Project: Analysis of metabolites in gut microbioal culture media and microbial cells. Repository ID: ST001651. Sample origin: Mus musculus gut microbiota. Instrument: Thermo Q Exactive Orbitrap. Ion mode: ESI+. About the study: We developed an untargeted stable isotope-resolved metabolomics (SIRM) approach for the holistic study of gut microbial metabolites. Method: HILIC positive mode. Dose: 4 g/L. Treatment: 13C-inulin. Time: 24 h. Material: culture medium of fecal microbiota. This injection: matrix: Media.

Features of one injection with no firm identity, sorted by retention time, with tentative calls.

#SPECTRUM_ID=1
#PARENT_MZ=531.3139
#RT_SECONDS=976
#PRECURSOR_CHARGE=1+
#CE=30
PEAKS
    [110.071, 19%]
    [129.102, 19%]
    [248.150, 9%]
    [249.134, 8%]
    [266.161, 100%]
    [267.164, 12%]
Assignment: Ion formula probably C24H39N10O4+. Another ion of the same compound would help confirm this.
Peak assignments: 110.071: C5H8N3+ | 129.102: C6H13N2O+ | 248.150: C12H18N5O+ | 249.134: C12H17N4O2+ | 266.161: C12H20N5O2+

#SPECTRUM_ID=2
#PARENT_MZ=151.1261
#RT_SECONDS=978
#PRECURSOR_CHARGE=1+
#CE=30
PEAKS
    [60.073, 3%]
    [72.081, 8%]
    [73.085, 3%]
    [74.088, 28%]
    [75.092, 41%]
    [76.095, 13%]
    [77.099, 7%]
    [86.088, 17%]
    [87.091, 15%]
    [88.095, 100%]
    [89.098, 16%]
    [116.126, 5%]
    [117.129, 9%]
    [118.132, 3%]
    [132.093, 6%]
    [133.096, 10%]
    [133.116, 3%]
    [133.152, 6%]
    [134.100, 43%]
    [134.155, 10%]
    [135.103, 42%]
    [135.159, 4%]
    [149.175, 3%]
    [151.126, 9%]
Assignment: Neutral losses: NH3 to 134.100. Low-mass fragments fit 75.092 C3H11N2+.

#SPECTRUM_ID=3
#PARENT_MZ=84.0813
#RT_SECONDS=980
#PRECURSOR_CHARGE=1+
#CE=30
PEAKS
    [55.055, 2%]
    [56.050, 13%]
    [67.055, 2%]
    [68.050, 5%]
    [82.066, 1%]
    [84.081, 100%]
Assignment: Likely formula C5H9N ([M+H]+, ion C5H10N+).
Peak assignments: 55.055: C4H7+ | 56.050: C3H6N+ | 67.055: C5H7+ | 68.050: C4H6N+ | 84.081: precursor
Ranked candidates for C5H9N [M+H]+: 0.11 Pentanenitrile, CCCCC#N | 0.10 1-Piperideine, C1=NCCCC1 | 0.09 2-methyl-1-azabicyclo[1.1.1]pentane, CC1C2CN1C2 | 0.08 1,2,3,6-Tetrahydropyridine, C1=CCNCC1 | 0.04 2-ethylcyclopropen-1-amine, CCC1=C(N)C1 | 0.58 other

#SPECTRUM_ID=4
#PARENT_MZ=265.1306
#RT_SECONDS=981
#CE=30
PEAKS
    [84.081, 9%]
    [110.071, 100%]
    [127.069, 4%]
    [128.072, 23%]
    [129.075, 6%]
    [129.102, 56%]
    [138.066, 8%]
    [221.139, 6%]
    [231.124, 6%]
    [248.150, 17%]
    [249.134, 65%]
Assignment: Low-mass fragments fit 138.066 C6H8N3O+, 129.102 C6H13N2O+, 110.071 C5H8N3+, 84.081 C5H10N+. Often a marker: 110.071 (histidine immonium); isomers are possible.

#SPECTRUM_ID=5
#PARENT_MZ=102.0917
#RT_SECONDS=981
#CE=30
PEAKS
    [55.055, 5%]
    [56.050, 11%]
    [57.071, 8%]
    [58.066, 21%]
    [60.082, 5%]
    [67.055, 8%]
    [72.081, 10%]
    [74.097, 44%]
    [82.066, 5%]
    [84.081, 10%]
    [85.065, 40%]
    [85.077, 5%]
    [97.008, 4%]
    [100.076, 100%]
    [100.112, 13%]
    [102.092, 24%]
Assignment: Composition C5H12NO+; not identified further. The spectrum may be mixed.
Peak assignments: 55.055: C4H7+ | 56.050: C3H6N+ | 57.071: C4H9+ | 58.066: C3H8N+ | 60.082: C3H10N+ | 67.055: C5H7+ | 72.081: C4H10N+ | 74.097: C4H12N+ | 84.081: C5H10N+ | 85.065: C5H9O+ | 102.092: precursor

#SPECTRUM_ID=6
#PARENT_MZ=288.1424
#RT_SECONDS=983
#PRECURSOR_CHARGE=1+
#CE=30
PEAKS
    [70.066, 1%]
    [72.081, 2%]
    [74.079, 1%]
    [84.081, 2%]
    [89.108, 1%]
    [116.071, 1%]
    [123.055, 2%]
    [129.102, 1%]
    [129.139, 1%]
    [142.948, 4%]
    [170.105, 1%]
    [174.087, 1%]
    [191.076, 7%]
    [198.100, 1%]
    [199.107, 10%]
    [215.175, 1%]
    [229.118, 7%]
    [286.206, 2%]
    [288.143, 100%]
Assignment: Likely formula C12H19N5O2 ([M+Na]+, ion C12H19N5NaO2+). Likely class: Carboxylic acids and derivatives. Another ion of the same compound would help confirm this.
Peak assignments: 70.066: C4H8N+ | 72.081: C4H10N+ | 84.081: C5H10N+ | 89.108: C4H13N2+ | 116.071: C5H10NO2+ | 123.055: C6H7N2O+ | 129.102: C6H13N2O+ | 129.139: C7H17N2+ | 229.118: C11H16N3NaO+• | 288.143: precursor

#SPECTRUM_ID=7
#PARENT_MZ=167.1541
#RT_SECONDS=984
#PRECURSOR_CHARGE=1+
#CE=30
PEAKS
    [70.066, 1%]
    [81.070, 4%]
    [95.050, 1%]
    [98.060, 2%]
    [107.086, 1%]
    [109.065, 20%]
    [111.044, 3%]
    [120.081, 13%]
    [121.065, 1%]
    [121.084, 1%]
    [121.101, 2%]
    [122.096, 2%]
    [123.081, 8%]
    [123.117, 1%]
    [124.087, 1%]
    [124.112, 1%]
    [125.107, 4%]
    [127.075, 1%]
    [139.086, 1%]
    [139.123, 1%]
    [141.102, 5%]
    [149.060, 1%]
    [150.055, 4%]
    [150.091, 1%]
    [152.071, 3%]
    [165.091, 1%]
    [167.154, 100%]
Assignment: Composition C10H19N2+; not identified further. Another ion of the same compound would help confirm this.

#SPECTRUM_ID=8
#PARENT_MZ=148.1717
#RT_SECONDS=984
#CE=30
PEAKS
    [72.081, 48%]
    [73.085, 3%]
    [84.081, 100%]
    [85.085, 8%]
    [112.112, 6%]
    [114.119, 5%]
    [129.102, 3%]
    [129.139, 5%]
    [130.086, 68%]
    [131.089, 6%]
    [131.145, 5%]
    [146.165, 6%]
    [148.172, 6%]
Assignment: Composition C7H20N3+; not identified further. What was isolated is the M+2 isotope of that ion.

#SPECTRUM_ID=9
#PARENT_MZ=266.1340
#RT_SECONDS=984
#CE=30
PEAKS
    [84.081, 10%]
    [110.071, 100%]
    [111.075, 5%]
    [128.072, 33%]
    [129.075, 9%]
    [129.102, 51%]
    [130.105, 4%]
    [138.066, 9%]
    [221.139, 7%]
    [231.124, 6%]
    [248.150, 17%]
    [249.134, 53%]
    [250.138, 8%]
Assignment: Low-mass fragments fit 138.066 C6H8N3O+, 129.102 C6H13N2O+, 110.071 C5H8N3+, 84.081 C5H10N+. Often a marker: 110.071 (histidine immonium); isomers are possible. The spectrum may be mixed.

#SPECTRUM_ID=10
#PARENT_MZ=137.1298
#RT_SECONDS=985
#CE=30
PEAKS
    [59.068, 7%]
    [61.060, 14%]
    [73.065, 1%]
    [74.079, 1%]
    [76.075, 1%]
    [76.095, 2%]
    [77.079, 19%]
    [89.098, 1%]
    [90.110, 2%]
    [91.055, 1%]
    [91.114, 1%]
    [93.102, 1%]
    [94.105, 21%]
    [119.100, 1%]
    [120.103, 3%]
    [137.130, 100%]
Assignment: Neutral losses: NH3 to 120.103.

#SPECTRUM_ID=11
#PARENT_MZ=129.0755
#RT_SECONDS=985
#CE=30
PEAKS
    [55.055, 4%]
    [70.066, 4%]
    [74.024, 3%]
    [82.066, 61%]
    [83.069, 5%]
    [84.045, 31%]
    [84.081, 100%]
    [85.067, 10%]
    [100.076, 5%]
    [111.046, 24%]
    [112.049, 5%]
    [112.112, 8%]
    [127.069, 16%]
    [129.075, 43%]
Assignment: No confident match or formula. The spectrum may be mixed.

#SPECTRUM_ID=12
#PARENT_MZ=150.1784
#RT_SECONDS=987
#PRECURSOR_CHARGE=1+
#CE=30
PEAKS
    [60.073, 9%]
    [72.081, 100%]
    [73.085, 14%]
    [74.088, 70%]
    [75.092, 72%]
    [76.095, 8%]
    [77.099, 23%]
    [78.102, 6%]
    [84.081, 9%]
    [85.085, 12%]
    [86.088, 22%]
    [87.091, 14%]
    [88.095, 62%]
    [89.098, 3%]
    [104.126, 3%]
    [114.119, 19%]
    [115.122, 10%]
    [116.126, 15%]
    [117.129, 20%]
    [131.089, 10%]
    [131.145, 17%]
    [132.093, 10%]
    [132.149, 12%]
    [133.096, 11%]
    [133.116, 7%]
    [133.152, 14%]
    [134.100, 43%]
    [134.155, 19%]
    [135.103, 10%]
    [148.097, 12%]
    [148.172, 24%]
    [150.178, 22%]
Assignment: Neutral losses: NH3 to 133.152.

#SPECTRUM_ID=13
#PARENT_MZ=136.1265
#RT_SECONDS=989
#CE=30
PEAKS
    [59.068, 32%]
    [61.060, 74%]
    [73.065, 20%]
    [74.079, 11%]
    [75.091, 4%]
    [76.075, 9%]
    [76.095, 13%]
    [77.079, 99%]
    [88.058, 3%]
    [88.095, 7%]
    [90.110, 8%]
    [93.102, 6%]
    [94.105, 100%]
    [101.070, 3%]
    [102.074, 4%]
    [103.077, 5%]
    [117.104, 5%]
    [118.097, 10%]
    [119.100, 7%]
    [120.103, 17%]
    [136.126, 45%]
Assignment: Unknown.

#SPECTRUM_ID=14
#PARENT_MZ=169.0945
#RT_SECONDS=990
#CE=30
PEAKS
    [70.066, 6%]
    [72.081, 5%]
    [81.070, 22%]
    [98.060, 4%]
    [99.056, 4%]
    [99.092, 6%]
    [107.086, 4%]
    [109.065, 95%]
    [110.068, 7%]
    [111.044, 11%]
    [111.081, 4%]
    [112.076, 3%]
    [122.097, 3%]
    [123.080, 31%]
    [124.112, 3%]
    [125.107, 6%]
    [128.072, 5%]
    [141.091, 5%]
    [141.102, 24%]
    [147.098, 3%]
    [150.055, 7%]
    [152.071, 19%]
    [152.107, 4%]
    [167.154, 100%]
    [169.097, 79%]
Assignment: Low-mass fragments fit 99.092 C5H11N2+, 70.066 C4H8N+. The spectrum may be mixed.

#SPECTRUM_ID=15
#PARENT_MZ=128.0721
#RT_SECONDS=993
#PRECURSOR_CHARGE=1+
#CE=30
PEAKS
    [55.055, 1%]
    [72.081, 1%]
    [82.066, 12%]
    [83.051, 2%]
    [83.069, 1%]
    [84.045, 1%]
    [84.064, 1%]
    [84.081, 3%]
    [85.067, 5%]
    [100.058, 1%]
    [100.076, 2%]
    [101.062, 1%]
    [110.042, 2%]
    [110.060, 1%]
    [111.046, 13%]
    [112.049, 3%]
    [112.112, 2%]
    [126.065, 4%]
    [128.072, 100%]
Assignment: Neutral losses: NH3 to 111.046, HNCO to 85.067, CO2 to 84.081, CH2O2 to 82.066. Low-mass fragments fit 100.076 C5H10NO+, 84.081 C5H10N+, 84.045 C4H6NO+, 82.066 C5H8N+. Often a marker: 84.081 (lysine or pipecolate immonium); isomers are possible.

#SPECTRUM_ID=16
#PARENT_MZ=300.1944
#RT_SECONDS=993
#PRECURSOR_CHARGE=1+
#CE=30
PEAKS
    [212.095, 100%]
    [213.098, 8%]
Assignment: Not annotated.
